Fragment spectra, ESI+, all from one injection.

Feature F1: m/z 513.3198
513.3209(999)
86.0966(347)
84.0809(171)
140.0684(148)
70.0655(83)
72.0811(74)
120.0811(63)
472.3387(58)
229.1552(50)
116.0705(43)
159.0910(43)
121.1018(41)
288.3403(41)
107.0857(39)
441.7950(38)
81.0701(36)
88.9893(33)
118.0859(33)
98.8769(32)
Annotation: Fragments with one fitting formula: 159.0910 C10H11N2+, 121.1018 C9H13+, 118.0859 C5H12NO2+, 116.0705 C5H10NO2+, 107.0857 C8H11+, 86.0966 C5H12N+, 84.0809 C5H10N+, 81.0701 C6H9+, 72.0811 C4H10N+, 70.0655 C4H8N+. Possible markers: 86.0966 (leucine or isoleucine immonium), 84.0809 (lysine or pipecolate immonium), 70.0655 (proline immonium). Elutes at 3.7 min.

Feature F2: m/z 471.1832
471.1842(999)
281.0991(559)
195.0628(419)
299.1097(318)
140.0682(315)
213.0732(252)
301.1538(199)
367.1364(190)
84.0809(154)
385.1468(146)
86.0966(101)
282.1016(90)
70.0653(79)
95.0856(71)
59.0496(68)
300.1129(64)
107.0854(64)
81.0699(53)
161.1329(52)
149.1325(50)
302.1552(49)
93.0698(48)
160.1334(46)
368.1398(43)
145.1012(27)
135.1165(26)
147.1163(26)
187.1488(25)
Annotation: Fragments with one fitting formula: 161.1329 C12H17+, 149.1325 C11H17+, 107.0854 C8H11+, 95.0856 C7H11+, 93.0698 C7H9+, 86.0966 C5H12N+, 84.0809 C5H10N+, 81.0699 C6H9+, 70.0653 C4H8N+, 59.0496 C3H7O+. Possible markers: 86.0966 (leucine or isoleucine immonium), 84.0809 (lysine or pipecolate immonium). Elutes at 3.7 min.

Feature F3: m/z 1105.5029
169.0763(999) (C11H9N2+)
159.0921(503) (C10H11N2+)
70.0655(441) (C4H8N+)
136.0758(371) (C8H10NO+)
301.1565(100)
86.0965(97) (C5H12N+)
170.0598(92) (C11H8NO+)
342.1453(85)
132.0805(72) (C9H10N+)
170.0802(67)
130.0652(61) (C9H8N+)
314.0798(54)
Annotation: Tentative composition C55H69N12O13+. A better scan would help confirm this. Estimated probability 0.70. Elutes at 3.7 min.

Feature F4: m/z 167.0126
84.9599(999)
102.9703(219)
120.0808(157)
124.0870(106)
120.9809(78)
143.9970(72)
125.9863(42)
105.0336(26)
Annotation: Probably not a sample metabolite as such: calcium adduct ion, CaC5H7N2O2+. Estimated probability 0.86. Elutes at 3.7 min.

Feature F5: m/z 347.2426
293.2106(999) (C18H29O3+ loss of 3 H2O)
275.2002(699) (C18H27O2+ loss of H8O4)
81.0701(220) (C6H9+)
294.2139(210)
95.0856(189) (C7H11+)
121.1012(170) (C9H13+)
276.2035(153)
109.1012(152) (C8H13+)
133.1012(135) (C10H13+)
67.0546(122) (C5H7+)
257.1898(121) (C18H25O+ loss of H10O5)
153.0910(120) (C9H13O2+)
311.2210(108) (C18H31O4+ loss of 2 H2O)
167.1067(107) (C10H15O2+)
147.1168(104) (C11H15+)
93.0699(102) (C7H9+)
107.0856(100) (C8H11+)
265.2158(89) (C17H29O2+ loss of CH6O4)
135.1168(82) (C10H15+)
145.1012(81) (C11H13+)
131.0855(80) (C10H11+)
149.0962(76) (C10H13O+)
159.1169(75) (C12H15+)
119.0856(75) (C9H11+)
173.1174(63) (C9H17O3+)
247.2058(63) (C17H27O+)
173.1328(61) (C13H17+)
239.1795(60)
Annotation: Likely formula C18H34O6 ([M+H]+, ion C18H35O6+). Class: Fatty Acyls. Estimated probability 1.00. Elutes at 3.7 min.
Ranked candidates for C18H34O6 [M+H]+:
- Phloionic acid, O=C(O)CCCCCCCC(O)C(O)CCCCCCCC(=O)O: 0.30
- not listed: 0.70

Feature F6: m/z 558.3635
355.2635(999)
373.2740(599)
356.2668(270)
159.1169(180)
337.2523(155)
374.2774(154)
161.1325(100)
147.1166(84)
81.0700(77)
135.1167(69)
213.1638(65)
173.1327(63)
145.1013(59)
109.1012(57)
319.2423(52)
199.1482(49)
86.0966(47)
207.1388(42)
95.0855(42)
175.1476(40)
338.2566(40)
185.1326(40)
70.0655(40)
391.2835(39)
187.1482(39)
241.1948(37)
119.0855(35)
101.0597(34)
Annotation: Likely formula C29H48O9 ([M+NH4]+, ion C29H52NO9+). Some main peaks are unassigned, so the spectrum may be mixed. Elutes at 3.7 min.

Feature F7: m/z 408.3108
355.2635(999) (C24H35O2+ loss of 2 H2O + NH3)
373.2740(301) (C24H37O3+ loss of H2O + NH3)
356.2668(289)
213.1638(95) (C16H21+)
374.2774(84)
159.1170(72) (C12H15+)
337.2525(54) (C24H33O+ loss of H9NO3)
241.1950(51)
145.1013(50) (C11H13+)
81.0701(49) (C6H9+)
107.0856(47) (C8H11+)
227.1794(44)
105.0699(43) (C8H9+)
119.0855(43) (C9H11+)
313.2156(42) (C21H29O2+ loss of C3H13NO2)
133.1011(41) (C10H13+)
199.1480(41) (C15H19+)
245.1535(40)
319.2419(38)
95.0856(37)
147.1167(34)
247.1693(32)
121.1012(31)
185.1323(31)
227.1439(29)
173.1328(27)
161.1326(27)
201.1638(27)
Annotation: Tentatively 7alpha-hydroxy-3-oxo-5beta-cholan-24-oate, CC(CCC(=O)O)C1CCC2C3C(O)CC4CC(=O)CCC4(C)C3CCC12C or a related isomer (C24H38O4, [M+NH4]+). Estimated probability 0.69. Elutes at 3.7 min.
Ranked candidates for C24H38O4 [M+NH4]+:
- Apocholic acid, CC(CCC(=O)O)C1CCC2=C3CCC4CC(O)CCC4(C)C3CC(O)C21C: 0.30
- 7alpha-hydroxy-3-oxo-5beta-cholan-24-oate, CC(CCC(=O)O)C1CCC2C3C(O)CC4CC(=O)CCC4(C)C3CCC12C: 0.12
- not listed: 0.58

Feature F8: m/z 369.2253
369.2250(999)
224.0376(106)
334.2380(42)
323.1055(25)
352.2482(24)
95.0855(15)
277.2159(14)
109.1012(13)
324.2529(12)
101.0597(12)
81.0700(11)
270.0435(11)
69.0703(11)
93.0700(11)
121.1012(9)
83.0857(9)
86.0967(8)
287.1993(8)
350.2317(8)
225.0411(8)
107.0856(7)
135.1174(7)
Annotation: Tentative composition C18H34NaO6+. A better scan would help confirm this. Elutes at 3.7 min.

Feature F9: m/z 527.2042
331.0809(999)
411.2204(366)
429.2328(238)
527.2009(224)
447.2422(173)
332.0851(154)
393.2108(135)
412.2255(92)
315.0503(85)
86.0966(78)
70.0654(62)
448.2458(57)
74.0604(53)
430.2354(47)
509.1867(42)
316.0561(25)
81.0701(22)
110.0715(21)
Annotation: Fragments with one fitting formula: 86.0966 C5H12N+, 74.0604 C3H8NO+, 70.0654 C4H8N+. Elutes at 3.7 min.

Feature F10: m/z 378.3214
279.2318(999) (C18H31O2+ loss of C2H13NO3)
357.2222(533)
95.0856(432) (C7H11+)
297.2436(404) (C18H33O3+ loss of C2H11NO2)
81.0702(371) (C6H9+)
67.0546(245) (C5H7+)
109.1013(240) (C8H13+)
72.0812(230)
261.2214(226) (C18H29O+)
280.2348(204)
359.2187(189)
361.2381(180)
107.0856(178) (C8H11+)
358.2263(177)
93.0700(172) (C7H9+)
123.1167(146) (C9H15+)
135.1173(140) (C10H15+)
121.1012(137) (C9H13+)
119.0855(136) (C9H11+)
69.0703(134) (C5H9+)
84.0808(125)
86.0966(112)
343.2256(91)
70.0655(77)
171.0806(72)
298.2458(69)
55.0549(68) (C4H7+)
137.1328(63) (C10H17+)
Annotation: Tentative composition C20H44NO5+. Estimated probability 0.78. Elutes at 3.8 min.

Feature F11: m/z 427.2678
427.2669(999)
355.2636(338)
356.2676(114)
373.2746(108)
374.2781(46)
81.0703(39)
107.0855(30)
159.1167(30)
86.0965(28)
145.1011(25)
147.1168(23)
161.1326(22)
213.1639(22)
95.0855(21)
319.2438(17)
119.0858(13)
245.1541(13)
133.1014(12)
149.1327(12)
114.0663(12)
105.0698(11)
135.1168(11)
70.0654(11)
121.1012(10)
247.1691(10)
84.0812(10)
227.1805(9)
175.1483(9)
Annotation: The ion is C21H40NaO7+. This ion alone may not settle the call. Elutes at 3.8 min.

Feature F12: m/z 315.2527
279.2315(999) (C18H31O2+ loss of 2 H2O)
95.0856(658) (C7H11+)
81.0701(587) (C6H9+)
149.0599(482)
109.1013(405) (C8H13+)
67.0546(313) (C5H7+)
261.2212(306) (C18H29O+ loss of 3 H2O)
123.1168(235) (C9H15+)
280.2351(223)
121.1012(199) (C9H13+)
135.1169(179) (C10H15+)
297.2419(159) (C18H33O3+ loss of H2O)
69.0702(157) (C5H9+)
93.0699(136) (C7H9+)
107.0856(131) (C8H11+)
137.1325(130) (C10H17+)
243.2107(127) (C18H27+ loss of H8O4)
147.1169(123) (C11H15+)
83.0857(115) (C6H11+)
161.1327(113) (C12H17+)
97.1012(97) (C7H13+)
133.1012(94) (C10H13+)
149.1327(85) (C11H17+)
105.0335(77) (C7H5O+)
173.1325(70) (C13H17+)
119.0855(67) (C9H11+)
79.0544(67) (C6H7+)
262.2246(65)
Annotation: Tentatively the lipid FA 18:1;O2 (C18H34O4, [M+H]+). Estimated probability 0.53. Elutes at 3.8 min.

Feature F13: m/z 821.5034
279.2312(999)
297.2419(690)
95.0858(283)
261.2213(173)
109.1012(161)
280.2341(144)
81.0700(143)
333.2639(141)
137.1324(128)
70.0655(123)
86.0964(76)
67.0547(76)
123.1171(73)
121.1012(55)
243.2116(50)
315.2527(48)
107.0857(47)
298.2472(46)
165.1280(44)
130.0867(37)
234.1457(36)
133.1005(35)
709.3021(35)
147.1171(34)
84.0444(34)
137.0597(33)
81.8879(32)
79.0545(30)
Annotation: Fragments with one fitting formula: 137.1324 C10H17+, 123.1171 C9H15+, 121.1012 C9H13+, 109.1012 C8H13+, 95.0858 C7H11+, 86.0964 C5H12N+, 81.0700 C6H9+, 70.0655 C4H8N+, 67.0547 C5H7+. Elutes at 3.8 min.

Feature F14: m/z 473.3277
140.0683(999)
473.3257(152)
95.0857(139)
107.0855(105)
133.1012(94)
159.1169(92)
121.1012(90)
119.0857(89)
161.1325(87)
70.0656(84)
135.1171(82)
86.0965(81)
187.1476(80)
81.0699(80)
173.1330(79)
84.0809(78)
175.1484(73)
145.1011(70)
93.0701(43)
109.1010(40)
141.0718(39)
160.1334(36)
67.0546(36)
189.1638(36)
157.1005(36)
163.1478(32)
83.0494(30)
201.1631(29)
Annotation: Tentative composition C29H45O5+. Some main peaks are unassigned, so the spectrum may be mixed. Elutes at 3.8 min.

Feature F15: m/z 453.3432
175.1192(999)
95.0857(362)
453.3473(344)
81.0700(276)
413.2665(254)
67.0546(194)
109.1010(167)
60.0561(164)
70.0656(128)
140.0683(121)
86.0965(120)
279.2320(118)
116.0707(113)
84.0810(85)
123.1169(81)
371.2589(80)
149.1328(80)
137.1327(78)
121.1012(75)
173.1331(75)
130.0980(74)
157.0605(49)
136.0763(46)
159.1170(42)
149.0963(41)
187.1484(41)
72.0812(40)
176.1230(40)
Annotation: Tentative formulas, best first: C24H45N4O4+ (score 0.79, explains 89%). Top candidate: [M+H]+ of C24H44N4O4. Assuming C24H45N4O4+: assigned ions: 279.2320 C18H31O2+, 187.1484 C14H19+, 175.1192 C6H15N4O2+, 173.1331 C13H17+, 159.1170 C12H15+, 157.0605 C6H9N2O3+, 149.1328 C11H17+, 149.0963 C10H13O+, 137.1327 C10H17+, 136.0763 C8H10NO+, 130.0980 C5H12N3O+, 123.1169 C9H15+, 121.1012 C9H13+, 116.0707 C5H10NO2+, 109.1010 C8H13+, 95.0857 C7H11+, 86.0965 C5H12N+, 84.0810 C5H10N+, 81.0700 C6H9+, 72.0812 C4H10N+, 70.0656 C4H8N+, 67.0546 C5H7+. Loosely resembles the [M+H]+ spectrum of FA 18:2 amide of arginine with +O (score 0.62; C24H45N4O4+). Elutes at 3.8 min.

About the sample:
Sample origin: Mus musculus
MS platform: Q Exactive
Preparation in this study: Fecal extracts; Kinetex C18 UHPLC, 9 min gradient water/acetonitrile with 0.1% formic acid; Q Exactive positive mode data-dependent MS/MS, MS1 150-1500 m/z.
Method: C18 UHPLC, Q Exactive, positive mode
Material: feces
Strain: C57BL/6N
Data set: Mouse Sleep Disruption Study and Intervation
Keywords: Sleep Disruption
Repository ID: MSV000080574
